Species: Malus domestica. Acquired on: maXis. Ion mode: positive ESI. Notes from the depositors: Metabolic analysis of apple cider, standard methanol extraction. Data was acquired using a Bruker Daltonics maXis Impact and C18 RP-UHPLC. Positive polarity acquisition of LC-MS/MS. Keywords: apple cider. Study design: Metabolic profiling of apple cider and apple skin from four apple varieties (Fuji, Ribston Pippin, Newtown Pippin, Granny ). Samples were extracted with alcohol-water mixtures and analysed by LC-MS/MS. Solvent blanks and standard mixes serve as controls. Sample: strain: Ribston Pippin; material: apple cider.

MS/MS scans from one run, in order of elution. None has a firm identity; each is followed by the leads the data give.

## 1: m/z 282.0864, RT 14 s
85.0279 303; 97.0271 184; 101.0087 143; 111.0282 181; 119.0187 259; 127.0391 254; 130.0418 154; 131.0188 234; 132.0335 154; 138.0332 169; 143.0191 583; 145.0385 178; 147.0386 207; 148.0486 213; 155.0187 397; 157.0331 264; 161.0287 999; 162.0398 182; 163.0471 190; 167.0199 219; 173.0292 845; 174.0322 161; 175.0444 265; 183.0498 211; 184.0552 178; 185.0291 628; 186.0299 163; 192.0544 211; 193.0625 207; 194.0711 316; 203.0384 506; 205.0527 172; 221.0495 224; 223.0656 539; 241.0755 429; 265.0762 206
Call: Low-mass fragments fit 127.0391 C6H7O3+, 85.0279 C4H5O2+.

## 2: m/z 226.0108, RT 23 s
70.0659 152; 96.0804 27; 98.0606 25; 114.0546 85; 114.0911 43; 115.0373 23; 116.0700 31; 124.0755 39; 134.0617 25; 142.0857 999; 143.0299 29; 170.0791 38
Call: Low-mass fragments fit 114.0546 C5H8NO2+.

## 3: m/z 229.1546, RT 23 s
70.0653 171 (C4H8N+); 96.0811 55 (C6H10N+); 98.0594 32; 114.0535 96; 114.0913 47 (C6H12NO+); 124.0754 64 (C7H10NO+); 126.0900 25; 142.0858 999 (C7H12NO2+ loss of C4H9NO); 143.0894 52; 170.0815 21; 182.0271 58; 229.1542 709 (C11H21N2O3+ precursor)
Call: [M]+ of C11H21N2O3; best candidate, uncertain: Tmap, CC(C(=O)N1CCCC1C(=O)[O-])[N+](C)(C)C. (p = 0.68).
Possible structures (probability): Tmap, CC(C(=O)N1CCCC1C(=O)[O-])[N+](C)(C)C as [M]+ 0.68; C[N+](C)(C)CCC(=O)N1CCCC1C(=O)O as [M]+ (in silico) 0.03; something else 0.29

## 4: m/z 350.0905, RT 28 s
85.0286 95 (C4H5O2+); 97.0292 27; 126.0367 33; 127.0387 30; 138.0362 27; 145.0491 26; 152.0158 30; 170.0269 326 (C7H8NO2S+); 171.0298 34; 184.0432 20; 188.0371 999 (C7H10NO3S+); 189.0402 43; 190.0342 65 (C6H8NO6+); 230.0490 105
Call: Ion C13H20NO8S+, likely [M+H]+ of C13H19NO8S; structure open. A better scan would help confirm this. (p = 0.78)

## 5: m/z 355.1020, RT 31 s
79.0515 30; 93.0692 91 (C7H9+); 97.0285 31; 97.0655 80; 107.0487 49 (C7H7O+); 117.0323 76 (C8H5O+); 120.0812 36; 121.0633 29; 127.0382 54 (C6H7O3+); 128.9861 32; 131.0483 64 (C9H7O+); 135.0431 117 (C8H7O2+); 139.0378 31; 139.0751 723 (C8H11O2+); 140.0788 102; 145.0276 104 (C9H5O2+); 145.0509 33; 149.0168 30; 153.0536 33; 157.0862 255 (C8H13O3+); 158.0875 45; 163.0381 999 (C9H7O3+); 164.0388 47; 165.0551 37; 175.0934 64; 189.0075 40; 191.0400 37; 200.0436 66; 201.0069 40; 219.0128 39; 221.0403 31; 281.0723 43
Call: [M+H]+ of C16H18O9; best candidate, uncertain: Chlorogenic Acid, O=C(C=Cc1ccc(O)c(O)c1)OC1CC(O)(C(=O)O)CC(O)C1O. (p = 0.56).
Possible structures for C16H18O9 [M+H]+ (probability): Chlorogenic Acid, O=C(C=Cc1ccc(O)c(O)c1)OC1CC(O)(C(=O)O)CC(O)C1O 0.56; Cryptochlorogenic acid, O=C(C=Cc1ccc(O)c(O)c1)OC1C(O)CC(O)(C(=O)O)CC1O 0.11; 1-Caffeoylquinic acid, O=C(C=Cc1ccc(O)c(O)c1)OC1(C(=O)O)CC(O)C(O)C(O)C1 0.08; O=COC1(O)CC(O)C(O)C(OC(=O)C=Cc2ccc(O)c(O)c2)C1 0.04; something else 0.21

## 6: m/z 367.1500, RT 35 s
118.0642 36; 130.0645 40 (C9H8N+); 132.0844 37; 143.0735 26; 144.0807 139 (C10H10N+); 146.0596 357 (C9H8NO+); 147.0624 39; 153.0903 28; 156.0816 59; 159.0900 31; 160.0770 45; 168.0809 42 (C12H10N+); 170.0600 39; 172.0763 24; 184.0754 40; 185.0407 62 (C3H9N2O7+); 188.0701 999 (C11H10NO2+); 189.0732 160; 200.0659 20; 201.1061 21; 202.0863 52 (C12H12NO2+); 203.0523 311; 204.0558 28; 205.0961 74 (C11H13N2O2+); 230.0805 523 (C13H12NO3+); 231.0826 55; 247.1051 30; 332.1129 35; 350.1236 110 (C17H20NO7+ loss of NH3); 365.1063 151
Call: Tentatively 1-beta-D-Glucopyranosyl-L-tryptophan, NC(Cc1cn(C2OC(CO)C(O)C(O)C2O)c2ccccc12)C(=O)O or a related isomer (C17H22N2O7, [M+H]+). (p = 0.61).
Possible structures for C17H22N2O7 [M+H]+ (probability): Tryptophan 2-C-mannoside, NC(Cc1c(C2OC(CO)C(O)C(O)C2O)[nH]c2ccccc12)C(=O)O 0.29; 1-beta-D-Glucopyranosyl-L-tryptophan, NC(Cc1cn(C2OC(CO)C(O)C(O)C2O)c2ccccc12)C(=O)O 0.09; NC(Cc1c[nH]c2ccccc12)C(=O)OC1C(O)OC(CO)C(O)C1O 0.04; something else 0.58

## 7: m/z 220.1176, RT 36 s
70.0300 187; 81.0344 75; 85.0657 304; 90.0539 204 (C3H8NO2+); 95.0495 274 (C6H7O+); 96.0816 270; 98.0232 590 (C4H4NO2+); 98.0584 63; 98.9715 57; 103.0740 72; 113.0541 62; 116.0335 111 (C4H6NO3+); 116.9845 51; 124.0751 999 (C7H10NO+ loss of C2H8O4); 125.0795 182; 126.0580 58; 130.0866 51 (C6H12NO2+ loss of C3H6O3); 131.0031 66; 134.9965 58; 142.0859 271 (C7H12NO2+ loss of C2H6O3); 144.0656 99 (C6H10NO3+ loss of C3H8O2); 146.0119 80; 146.9958 92; 149.0126 66; 160.0977 127; 174.1137 54; 184.0978 257; 189.0056 49; 202.1074 225 (C9H16NO4+ loss of H2O); 220.1153 51 (C9H18NO5+ precursor)
Call: [M+H]+ of C9H17NO5; best candidate, uncertain: pantothenic acid, CC(C)(CO)C(O)C(=O)NCCC(=O)O. A better scan would help confirm this. (p = 0.61).
Possible structures for C9H17NO5 [M+H]+ (probability): pantothenic acid, CC(C)(CO)C(O)C(=O)NCCC(=O)O 0.61; 3-[(3,5-dihydroxy-3-methylpentanoyl)amino]propanoic acid, CC(O)(CCO)CC(=O)NCCC(=O)O 0.08; 3-[(2,4-dihydroxy-4-methylpentanoyl)amino]propanoic acid, CC(C)(O)CC(O)C(=O)NCCC(=O)O 0.04; 3-[(2,5-dihydroxy-4-methylpentanoyl)amino]propanoic acid, CC(CO)CC(O)C(=O)NCCC(=O)O 0.04; something else 0.23

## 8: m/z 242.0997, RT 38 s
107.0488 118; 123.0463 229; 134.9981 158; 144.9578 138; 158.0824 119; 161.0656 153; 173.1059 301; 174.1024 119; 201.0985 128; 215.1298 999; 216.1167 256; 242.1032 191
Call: Composition C9H17NNaO5+; not identified further. Another ion of the same compound would help confirm this. Much of the strong signal is not assigned to this ion.

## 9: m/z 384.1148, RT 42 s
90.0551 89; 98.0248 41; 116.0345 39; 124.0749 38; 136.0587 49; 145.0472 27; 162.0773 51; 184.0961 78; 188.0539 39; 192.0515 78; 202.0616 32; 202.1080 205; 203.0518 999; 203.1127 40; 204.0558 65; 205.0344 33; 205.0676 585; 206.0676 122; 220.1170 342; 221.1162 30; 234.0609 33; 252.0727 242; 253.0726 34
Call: Composition C14H18N5O8+; not identified further.

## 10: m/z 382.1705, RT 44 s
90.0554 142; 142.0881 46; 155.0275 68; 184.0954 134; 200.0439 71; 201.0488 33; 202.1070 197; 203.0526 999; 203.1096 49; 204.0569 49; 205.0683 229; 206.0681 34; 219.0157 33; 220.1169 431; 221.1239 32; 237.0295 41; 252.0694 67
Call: Composition C15H28NO10+; not identified further. Much of the strong signal is not assigned to this ion.

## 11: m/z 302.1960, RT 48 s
81.0706 93 (C6H9+); 84.0800 39; 95.0867 44; 102.0910 999 (C5H12NO+); 121.0274 47 (C7H5O2+); 123.1162 428 (C9H15+); 124.1206 65; 128.1055 106; 147.0435 54 (C9H7O2+); 302.1964 215 (C15H28NO5+ precursor)
Call: [M+H]+ of C15H27NO5; best candidate, uncertain: CC1(C)CC(OC(=O)CCC(=O)O)CC(C)(C)N1CCO. (p = 0.65).
Possible structures for C15H27NO5 [M+H]+ (probability): CC1(C)CC(OC(=O)CCC(=O)O)CC(C)(C)N1CCO 0.65; CC1(C)CC(O)CC(C)(C)N1CCOC(=O)CCC(=O)O 0.05; CCON1C(C)(C)CC(OC(=O)CCC(=O)O)CC1(C)C 0.04; CC(O)N1C(C)(C)CC(OC(=O)CCC(=O)O)CC1(C)C 0.03; something else 0.23

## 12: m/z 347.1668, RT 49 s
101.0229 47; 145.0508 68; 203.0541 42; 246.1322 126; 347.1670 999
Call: Tentative composition C14H28NaO8+. A better scan would help confirm this.

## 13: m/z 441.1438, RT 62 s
85.0284 54 (C4H5O2+); 92.0491 111 (C6H6N+); 93.0559 42; 94.0651 41 (C6H8N+); 97.0275 43 (C5H5O2+); 98.0368 24; 108.0438 447 (C6H6NO+); 109.0491 36; 121.0515 78; 122.0605 119 (C7H8NO+); 124.0863 569 (C6H10N3+); 125.0896 52; 127.0382 63 (C6H7O3+); 134.0594 65 (C8H8NO+); 136.0752 35; 145.0489 116 (C6H9O4+); 156.0108 273 (C6H6NO2S+); 160.0755 31; 186.0325 173; 204.0434 951; 205.0464 87; 206.0390 32; 213.1130 38 (C12H13N4+); 236.0900 57; 238.1066 71 (C12H16NO4+); 254.1019 516 (C12H16NO5+); 255.1075 73; 256.1164 37; 270.0964 64 (C12H16NO6+); 279.0907 87 (C12H15N4O2S+); 280.0911 25; 286.0923 33; 318.0635 224 (C12H16NO7S+); 319.0665 30; 321.1017 121; 441.1442 999 (C18H25N4O7S+ precursor)
Call: [M+H]+ of C18H24N4O7S, probably Cc1cc(C)nc(NS(=O)(=O)c2ccc(NC3OC(CO)C(O)C(O)C3O)cc2)n1. Class: Benzene and substituted derivatives. (p = 0.77).
Possible structures for C18H24N4O7S [M+H]+ (probability): Cc1cc(C)nc(NS(=O)(=O)c2ccc(NC3OC(CO)C(O)C(O)C3O)cc2)n1 0.77; something else 0.23

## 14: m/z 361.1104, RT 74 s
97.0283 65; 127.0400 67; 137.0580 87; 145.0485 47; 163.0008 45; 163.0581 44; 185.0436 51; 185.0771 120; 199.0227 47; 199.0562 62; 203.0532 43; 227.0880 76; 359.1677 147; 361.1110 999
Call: Tentative composition C13H22NaO10+.

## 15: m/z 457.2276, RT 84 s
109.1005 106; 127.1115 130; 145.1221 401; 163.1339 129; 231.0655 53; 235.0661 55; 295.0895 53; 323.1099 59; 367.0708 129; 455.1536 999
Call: Low-mass fragments fit 145.1221 C8H17O2+, 127.1115 C8H15O+, 109.1005 C8H13+.
